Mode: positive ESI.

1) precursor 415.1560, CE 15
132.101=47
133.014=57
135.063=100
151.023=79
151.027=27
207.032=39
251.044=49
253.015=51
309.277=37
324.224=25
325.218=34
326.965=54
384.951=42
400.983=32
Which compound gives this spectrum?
Not annotated. Retention 838 s.

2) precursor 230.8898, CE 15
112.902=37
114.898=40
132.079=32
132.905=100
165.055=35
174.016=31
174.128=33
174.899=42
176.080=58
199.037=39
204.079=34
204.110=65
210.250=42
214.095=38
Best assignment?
No annotation. Retention 951 s.

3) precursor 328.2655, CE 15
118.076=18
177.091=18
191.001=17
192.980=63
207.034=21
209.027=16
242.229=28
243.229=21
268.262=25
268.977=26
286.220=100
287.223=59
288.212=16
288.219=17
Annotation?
Losses from the precursor: C3H6 to 286.220. Retention 929 s.

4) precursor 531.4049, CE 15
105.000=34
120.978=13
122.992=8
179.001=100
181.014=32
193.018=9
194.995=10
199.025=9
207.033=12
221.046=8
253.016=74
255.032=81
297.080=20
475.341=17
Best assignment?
Best ion formula, uncertain: C30H59O5S+. The call may need more than this one scan. Retention 910 s.

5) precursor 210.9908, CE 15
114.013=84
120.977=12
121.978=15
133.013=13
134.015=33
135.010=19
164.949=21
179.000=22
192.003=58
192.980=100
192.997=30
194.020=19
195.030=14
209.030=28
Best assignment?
Losses from the precursor: H2O to 192.980, C2H6O to 164.949. Retention 869 s.

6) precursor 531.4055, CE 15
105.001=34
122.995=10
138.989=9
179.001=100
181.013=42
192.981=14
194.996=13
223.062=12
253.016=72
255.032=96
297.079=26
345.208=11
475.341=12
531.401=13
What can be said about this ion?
Best ion formula, uncertain: C30H59O5S+. The call may need more than this one scan. Retention 928 s.

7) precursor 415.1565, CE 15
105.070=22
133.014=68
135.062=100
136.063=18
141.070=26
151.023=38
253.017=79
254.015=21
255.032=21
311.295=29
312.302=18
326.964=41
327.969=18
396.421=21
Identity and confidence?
No confident match or formula. Retention 873 s.

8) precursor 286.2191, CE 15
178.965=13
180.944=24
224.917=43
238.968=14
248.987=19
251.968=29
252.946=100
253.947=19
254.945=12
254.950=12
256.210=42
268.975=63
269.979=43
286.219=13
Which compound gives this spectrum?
Losses from the precursor: CH2O to 256.210. Retention 915 s.

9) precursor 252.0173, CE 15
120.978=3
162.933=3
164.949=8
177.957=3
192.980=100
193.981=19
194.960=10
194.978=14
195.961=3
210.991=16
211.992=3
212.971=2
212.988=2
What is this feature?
Reads as inorganic or metal-containing ion. (p = 0.80). Retention 843 s.

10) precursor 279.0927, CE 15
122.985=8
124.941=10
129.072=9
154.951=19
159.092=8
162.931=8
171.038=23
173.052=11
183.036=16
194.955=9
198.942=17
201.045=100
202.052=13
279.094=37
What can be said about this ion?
Tentatively Triphenylphosphine oxide, O=P(c1ccccc1)(c1ccccc1)c1ccccc1 (C18H15OP, [M+H]+). (p = 0.62). Retention 959 s.
Fragment ions: 201.045 C12H10OP+ (C6H6 lost); 279.094 C18H16OP+ (precursor)
Candidates for C18H15OP [M+H]+, with the chance of each: Triphenylphosphine oxide, O=P(c1ccccc1)(c1ccccc1)c1ccccc1: 0.62; not listed: 0.38

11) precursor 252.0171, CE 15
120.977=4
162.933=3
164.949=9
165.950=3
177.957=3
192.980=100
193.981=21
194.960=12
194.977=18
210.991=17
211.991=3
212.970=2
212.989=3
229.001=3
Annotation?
Reads as inorganic or metal-containing ion. (p = 0.80). Retention 895 s.

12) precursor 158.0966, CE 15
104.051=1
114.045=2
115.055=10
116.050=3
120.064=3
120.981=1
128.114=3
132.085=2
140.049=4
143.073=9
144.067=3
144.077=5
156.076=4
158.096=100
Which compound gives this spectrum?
C11H12N+; most likely C11H11N as [M+H]+. No structure assigned. Retention 941 s.

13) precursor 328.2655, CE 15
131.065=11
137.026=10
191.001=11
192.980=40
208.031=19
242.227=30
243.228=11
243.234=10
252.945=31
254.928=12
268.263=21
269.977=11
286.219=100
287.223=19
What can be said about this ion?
Losses from the precursor: C3H6 to 286.219. Retention 911 s.

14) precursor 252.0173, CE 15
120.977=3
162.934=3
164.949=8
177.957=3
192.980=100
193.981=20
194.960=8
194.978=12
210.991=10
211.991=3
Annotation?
Reads as inorganic or metal-containing ion. (p = 0.80). Retention 877 s.

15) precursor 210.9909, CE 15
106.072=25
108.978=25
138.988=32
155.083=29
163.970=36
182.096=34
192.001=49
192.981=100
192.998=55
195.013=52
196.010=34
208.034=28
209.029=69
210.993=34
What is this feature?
Losses from the precursor: H2O to 192.981. Retention 836 s.

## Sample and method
MS platform: Waters SYNAPT G2-S
